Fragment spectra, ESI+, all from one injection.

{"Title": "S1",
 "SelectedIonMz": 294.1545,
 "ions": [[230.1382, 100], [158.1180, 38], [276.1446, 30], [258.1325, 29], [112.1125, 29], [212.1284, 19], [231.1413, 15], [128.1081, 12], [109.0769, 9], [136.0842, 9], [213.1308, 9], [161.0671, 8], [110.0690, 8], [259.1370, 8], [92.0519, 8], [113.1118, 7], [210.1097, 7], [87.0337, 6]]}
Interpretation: Ion C12H24NO7+, likely [M+H]+ of C12H23NO7; structure open. Estimated probability 0.73. Observed at 24 s.
Assigned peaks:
  m/z 112.1125 C7H14N+ (loss of C5H10O7)
  m/z 158.1180 C8H16NO2+ (loss of C4H8O5)
  m/z 212.1284 C11H18NO3+ (loss of CH6O4)
  m/z 230.1382 C11H20NO4+ (loss of CH2O2 + H2O)
  m/z 258.1325 C12H20NO5+ (loss of 2 H2O)
  m/z 276.1446 C12H22NO6+ (loss of H2O)

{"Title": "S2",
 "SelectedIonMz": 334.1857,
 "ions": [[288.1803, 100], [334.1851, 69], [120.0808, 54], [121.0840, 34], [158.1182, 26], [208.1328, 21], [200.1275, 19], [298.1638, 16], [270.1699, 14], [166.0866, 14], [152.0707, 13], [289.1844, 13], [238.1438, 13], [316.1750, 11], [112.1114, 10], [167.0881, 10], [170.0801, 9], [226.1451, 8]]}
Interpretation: Ion C15H28NO7+, likely [M+H]+ of C15H27NO7; structure open. This scan alone may not settle the call. Estimated probability 0.82. Observed at 27 s.
Assigned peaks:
  m/z 112.1114 C7H14N+
  m/z 120.0808 C8H10N+
  m/z 152.0707 C8H10NO2+ (loss of C7H18O5)
  m/z 158.1182 C8H16NO2+ (loss of C7H12O5)
  m/z 166.0866 C9H12NO2+ (loss of C6H16O5)
  m/z 170.0801 C8H12NO3+ (loss of C7H16O4)
  m/z 200.1275 C10H18NO3+ (loss of C5H10O4)
  m/z 208.1328 C12H18NO2+ (loss of C3H10O5)
  m/z 238.1438 C13H20NO3+ (loss of C2H8O4)
  m/z 270.1699 C14H24NO4+ (loss of CH2O2 + H2O)
  m/z 288.1803 C14H26NO5+ (loss of CH2O2)
  m/z 298.1638 C15H24NO5+ (loss of 2 H2O)
  m/z 316.1750 C15H26NO6+ (loss of H2O)
  m/z 334.1851 C15H28NO7+ precursor

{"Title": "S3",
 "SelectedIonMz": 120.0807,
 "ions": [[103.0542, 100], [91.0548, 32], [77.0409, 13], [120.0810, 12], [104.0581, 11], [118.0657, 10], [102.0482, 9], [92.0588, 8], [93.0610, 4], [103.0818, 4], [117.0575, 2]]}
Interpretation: Composition C8H10N+; not identified further. This scan alone may not settle the call. Estimated probability 0.98. Observed at 27 s.
Assigned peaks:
  m/z 91.0548 C7H7+ (loss of CH3N)
  m/z 103.0542 C8H7+ (loss of NH3)
  m/z 120.0810 C8H10N+ precursor

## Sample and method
Organism or sample type: Mus musculus
Mass spectrometer: impact
Sample: health: healthy; extract: methanol-water (1:1); method: C18 RP-UHPLC, Bruker Maxis Impact, positive ESI; material: caecum tissue
Data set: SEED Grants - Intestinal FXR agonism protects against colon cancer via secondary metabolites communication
Keywords: SEED Grants, Mouse, GNPS, Metabolomics
Accession: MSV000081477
